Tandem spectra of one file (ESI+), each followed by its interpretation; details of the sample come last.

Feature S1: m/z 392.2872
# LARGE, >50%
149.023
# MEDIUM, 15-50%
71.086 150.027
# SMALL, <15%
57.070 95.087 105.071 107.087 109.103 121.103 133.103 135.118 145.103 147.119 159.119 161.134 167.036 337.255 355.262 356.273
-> The ion is C24H39O4+. The selected precursor is its M+1 isotope peak. Retention time: 3.7 min.

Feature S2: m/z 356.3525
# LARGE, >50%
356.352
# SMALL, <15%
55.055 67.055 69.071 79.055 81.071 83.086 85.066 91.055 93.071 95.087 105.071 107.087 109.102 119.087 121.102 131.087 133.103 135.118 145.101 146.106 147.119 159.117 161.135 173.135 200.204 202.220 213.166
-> Best ion formula, uncertain: C22H46NO2+. A better scan would help confirm this. Retention time: 3.7 min.

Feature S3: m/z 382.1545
# LARGE, >50%
182.050 [C6H8N5S+] 250.112 [C11H16N5S+ from *n1cnc2c(NCC=C(C)C)nc(SC)nc21]
# MEDIUM, 15-50%
194.050 [C7H8N5S+] 251.118 382.155 [C16H24N5O4S+ precursor]
# SMALL, <15%
59.050 [C3H7O+] 81.071 [C6H9+] 93.070 [C7H9+] 105.071 [C8H9+] 107.087 [C8H11+] 121.067 121.102 131.086 [C10H11+] 133.102 135.119 145.103 147.118 183.054 257.195 301.183 331.194 347.224
-> Likely CSc1nc(NCC=C(C)C)c2ncn(C3OC(CO)C(O)C3O)c2n1 (C16H23N5O4S, [M+H]+). Likely class: Purine nucleosides. Retention time: 3.8 min.
Possible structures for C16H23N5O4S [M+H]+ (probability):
- CSc1nc(NCC=C(C)C)c2ncn(C3OC(CO)C(O)C3O)c2n1, p=0.73
- none of these, p=0.27

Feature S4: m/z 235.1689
# LARGE, >50%
217.159 [C15H21O+]
# MEDIUM, 15-50%
235.169 [C15H23O2+ precursor]
# SMALL, <15%
83.086 93.070 [C7H9+] 95.087 105.071 107.087 109.102 113.965 121.102 157.050 177.167 189.165 199.151 218.165
-> Likely formula C15H22O2 ([M+H]+, ion C15H23O2+). A better scan would help confirm this. Retention time: 3.8 min.
Possible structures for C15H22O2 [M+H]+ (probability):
- 3,5-Di-tert-butylbenzoic acid, CC(C)(C)c1cc(C(=O)O)cc(C(C)(C)C)c1, p=0.07
- 3,5-Di-tert-butylsalicylaldehyde, CC(C)(C)c1cc(C=O)c(O)c(C(C)(C)C)c1, p=0.03
- none of these, p=0.90

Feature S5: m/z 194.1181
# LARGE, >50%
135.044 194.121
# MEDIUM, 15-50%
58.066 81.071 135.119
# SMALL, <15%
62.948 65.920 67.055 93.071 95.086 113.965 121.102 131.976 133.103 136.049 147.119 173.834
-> Losses from the precursor: C3H9N to 135.044. Ranked ion formulas (unconfirmed): C11H16NO2+ 0.58. If right, neutral C11H15NO2, [M+H]+. Under C11H16NO2+: assigned ions: 135.044 C8H7O2+, 121.102 C9H13+, 95.086 C7H11+, 93.071 C7H9+, 81.071 C6H9+, 67.055 C5H7+, 58.066 C3H8N+. Retention time: 3.8 min.

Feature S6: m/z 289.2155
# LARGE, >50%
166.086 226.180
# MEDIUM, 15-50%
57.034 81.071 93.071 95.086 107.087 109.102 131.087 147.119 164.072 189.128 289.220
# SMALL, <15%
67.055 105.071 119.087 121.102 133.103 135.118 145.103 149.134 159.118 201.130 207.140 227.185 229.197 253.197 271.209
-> Best ion formula, uncertain: C19H29O2+. May be an in-source fragment. Much of the strong signal is not assigned to this ion. Retention time: 3.8 min.

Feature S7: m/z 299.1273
# LARGE, >50%
107.049 [C7H7O+ from *Cc1cccc(O)c1] 133.065 [C9H9O+]
# SMALL, <15%
81.071 [C6H9+] 83.086 [C6H11+] 95.086 [C7H11+] 105.071 107.087 108.053 109.102 121.103 131.086 [C10H11+] 133.103 134.068 145.065 [C10H9O+] 145.102 [C11H13+] 147.117 [C11H15+] 149.062 159.083 159.119 171.119 173.135 197.135 245.096 [C18H13O+] 253.198 255.215 263.107 [C18H15O2+] 264.114 281.122
-> Likely Enterolactone, O=C1OCC(Cc2cccc(O)c2)C1Cc1cccc(O)c1 (C18H18O4, [M+H]+). Likely class: Furanoid lignans. Retention time: 3.8 min.
Possible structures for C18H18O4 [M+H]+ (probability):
- Enterolactone, O=C1OCC(Cc2cccc(O)c2)C1Cc1cccc(O)c1, p=0.76
- 4,5-bis[(3-hydroxyphenyl)methyl]oxolan-3-one, O=C1COC(Cc2cccc(O)c2)C1Cc1cccc(O)c1, p=0.04
- none of these, p=0.20

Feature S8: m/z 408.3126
# LARGE, >50%
355.263 [C24H35O2+]
# MEDIUM, 15-50%
356.267 373.274 [C24H37O3+]
# SMALL, <15%
81.070 [C6H9+] 93.071 [C7H9+] 95.086 [C7H11+] 105.070 [C8H9+] 107.086 [C8H11+] 109.103 119.086 [C9H11+] 121.103 131.087 133.101 [C10H13+] 145.102 [C11H13+] 147.117 [C11H15+] 157.103 159.117 [C12H15+] 161.135 199.149 [C15H19+] 211.152 213.164 [C16H21+] 227.147 241.199 313.221 319.247 337.253 [C24H33O+] 355.223 374.285
-> [M+NH4]+ of C24H38O4; a weak lead is 7alpha-hydroxy-3-oxo-5beta-cholan-24-oate, CC(CCC(=O)O)C1CCC2C3C(O)CC4CC(=O)CCC4(C)C3CCC12C or something close to it. Likely class: Steroids and steroid derivatives. Retention time: 3.8 min.
Possible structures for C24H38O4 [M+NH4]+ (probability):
- Apocholic acid, CC(CCC(=O)O)C1CCC2=C3CCC4CC(O)CCC4(C)C3CC(O)C21C, p=0.30
- 7alpha-hydroxy-3-oxo-5beta-cholan-24-oate, CC(CCC(=O)O)C1CCC2C3C(O)CC4CC(=O)CCC4(C)C3CCC12C, p=0.12
- none of these, p=0.58

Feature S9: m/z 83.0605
# LARGE, >50%
56.050 [C3H6N+]
# MEDIUM, 15-50%
56.965 71.029 83.060 [C4H7N2+ precursor]
# SMALL, <15%
55.055 60.959 72.029 74.097
-> [M+H]+ of C4H6N2; best candidate, uncertain: Fomepizole, Cc1cn[nH]c1. Likely class: Azoles. Retention time: 3.8 min.
Possible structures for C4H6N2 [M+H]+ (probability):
- Fomepizole, Cc1cn[nH]c1, p=0.67
- 4-methylimidazole, Cc1cnc[nH]1, p=0.07
- none of these, p=0.26

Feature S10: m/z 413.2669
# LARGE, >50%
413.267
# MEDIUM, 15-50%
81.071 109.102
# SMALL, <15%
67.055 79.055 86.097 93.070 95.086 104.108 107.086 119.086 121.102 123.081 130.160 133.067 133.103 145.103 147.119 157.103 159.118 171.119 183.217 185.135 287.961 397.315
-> Fragments with one fitting formula: 130.160 C8H20N+, 123.081 C8H11O+, 119.086 C9H11+, 107.086 C8H11+, 95.086 C7H11+, 93.070 C7H9+, 86.097 C5H12N+, 81.071 C6H9+, 67.055 C5H7+. Retention time: 3.8 min.

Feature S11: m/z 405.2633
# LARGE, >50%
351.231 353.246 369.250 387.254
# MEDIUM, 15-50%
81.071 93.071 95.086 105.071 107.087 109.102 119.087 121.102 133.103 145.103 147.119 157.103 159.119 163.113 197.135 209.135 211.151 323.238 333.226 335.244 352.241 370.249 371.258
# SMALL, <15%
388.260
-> The ion is C24H37O5+. Retention time: 3.8 min.

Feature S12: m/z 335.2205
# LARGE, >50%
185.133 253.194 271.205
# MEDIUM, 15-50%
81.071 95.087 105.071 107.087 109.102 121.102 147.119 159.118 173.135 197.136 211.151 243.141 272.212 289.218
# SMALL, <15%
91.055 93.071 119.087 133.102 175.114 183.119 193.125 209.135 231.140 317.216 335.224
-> The ion is C20H31O4+. A better scan would help confirm this. Retention time: 3.8 min.

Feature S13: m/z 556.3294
# LARGE, >50%
126.022 [C2H8NO3S+]
# MEDIUM, 15-50%
95.087 97.102 109.103 159.119 161.135 269.194 [C16H29OS+]
# SMALL, <15%
81.071 [C6H9+] 93.071 [C7H9+] 105.071 [C8H9+] 107.087 108.012 121.103 133.103 135.119 145.103 147.119 157.102 [C12H13+] 171.118 173.134 175.151 [C10H23S+] 197.135 [C12H21S+] 199.151 [C12H23S+] 210.140 211.150 213.166 253.198 [C16H29S+] 377.289
-> Likely formula C29H49NO7S ([M+H]+, ion C29H50NO7S+). Likely class: Steroids and steroid derivatives. A better scan would help confirm this. Retention time: 3.8 min.

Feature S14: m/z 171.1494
# LARGE, >50%
72.045 [C3H6NO+] 89.071 [C3H9N2O+] 171.149 [C9H19N2O+ precursor]
# MEDIUM, 15-50%
83.086 [C6H11+] 122.020 148.977 150.014
# SMALL, <15%
55.055 [C4H7+] 86.097 88.953 89.941 130.968 132.005
-> [M+H]+ of C9H18N2O; best candidate, uncertain: 3-Cyclohexyl-1,1-dimethylurea, CN(C)C(=O)NC1CCCCC1. Likely class: Organic carbonic acids and derivatives. Retention time: 3.9 min.
Possible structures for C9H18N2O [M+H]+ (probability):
- 3-Cyclohexyl-1,1-dimethylurea, CN(C)C(=O)NC1CCCCC1, p=0.63
- none of these, p=0.37

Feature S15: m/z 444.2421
# LARGE, >50%
109.101 [C8H13+] 121.101 [C9H13+] 126.022 [C2H8NO3S+] 398.237 [C21H36NO4S+]
# MEDIUM, 15-50%
81.070 [C6H9+] 93.071 [C7H9+] 95.087 [C7H11+] 135.119 149.132 [C11H17+] 191.146 [C10H23OS+] 264.130 316.162 399.244 [C21H37NO4S+•]
# SMALL, <15%
67.055 [C5H7+] 83.086 [C6H11+] 86.097 [C5H12N+] 107.087 [C8H11+] 119.087 123.118 [C9H15+] 133.103 145.102 159.118 175.150 180.104 191.109 [C9H19O2S+] 250.114 273.223 [C19H29O+] 301.220 [C17H33O2S+]
-> Likely formula C22H37NO6S ([M+H]+, ion C22H38NO6S+). Likely class: Prenol lipids. Retention time: 3.9 min.

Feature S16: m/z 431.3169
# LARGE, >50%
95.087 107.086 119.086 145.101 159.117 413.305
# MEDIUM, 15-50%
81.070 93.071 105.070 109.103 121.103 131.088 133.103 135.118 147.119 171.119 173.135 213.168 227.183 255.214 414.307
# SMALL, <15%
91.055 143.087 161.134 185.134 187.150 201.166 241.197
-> The ion is C27H43O4+. A better scan would help confirm this. Retention time: 3.9 min.

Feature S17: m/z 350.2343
# LARGE, >50%
269.190 [C19H25O+]
# MEDIUM, 15-50%
95.086 [C7H11+] 109.101 [C8H13+] 126.023 187.114
# SMALL, <15%
67.055 [C5H7+] 81.071 [C6H9+] 91.055 [C7H7+] 93.071 [C7H9+] 105.071 [C8H9+] 107.087 [C8H11+] 121.102 125.098 145.103 151.040 [C8H7O3+] 159.118 171.119 179.037 193.969 209.135 209.268 251.182 270.196 287.203 297.187 305.215 315.198 317.213
-> Likely formula C20H28O4 ([M+NH4]+, ion C20H32NO4+). A better scan would help confirm this. Retention time: 4.0 min.
Possible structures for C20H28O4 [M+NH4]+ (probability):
- CC(C)(O)c1ccc2c(c1)C(O)CC1C(C)(C(=O)O)CCCC21C, p=0.04
- C=C1C(O)CCC2(CO)CCC34C(=O)OC(CC3C)C3CC1C2C34, p=0.03
- 7beta,12alpha-Dihydroxykaurenolide, C=C1CC23CC1C(O)CC2C1(C)CCCC2(C)C(=O)OC(C21)C3O, p=0.03
- none of these, p=0.90

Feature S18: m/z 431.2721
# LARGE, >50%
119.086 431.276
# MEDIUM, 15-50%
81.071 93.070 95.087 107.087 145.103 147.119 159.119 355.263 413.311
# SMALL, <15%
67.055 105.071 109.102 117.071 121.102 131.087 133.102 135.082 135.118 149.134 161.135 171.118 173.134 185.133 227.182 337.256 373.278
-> Fragments with one fitting formula: 119.086 C9H11+, 93.070 C7H9+, 81.071 C6H9+, 67.055 C5H7+. Retention time: 4.0 min.

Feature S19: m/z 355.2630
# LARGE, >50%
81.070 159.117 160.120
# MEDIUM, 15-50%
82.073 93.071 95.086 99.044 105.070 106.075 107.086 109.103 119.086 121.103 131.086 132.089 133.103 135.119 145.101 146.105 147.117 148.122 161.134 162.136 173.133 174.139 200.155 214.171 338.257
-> Best ion formula, uncertain: C24H35O2+. May be an in-source fragment. Retention time: 4.0 min.

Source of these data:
Species: Mus musculus
Acquired on: Q-Exactive
Preparation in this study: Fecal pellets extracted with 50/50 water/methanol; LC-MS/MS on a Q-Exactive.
Cage: 4
Treatment: room air control
Medium: high-fat diet
Extract: 50/50 water/methanol
Material: feces
Latitude and longitude as deposited: 32.84 N, 117.26 W
Time: collection 8
Setting: On counter
Genotype: LDLR knockout
Dose: 8 weeks
Data set: Mouse Fecal Metabolites
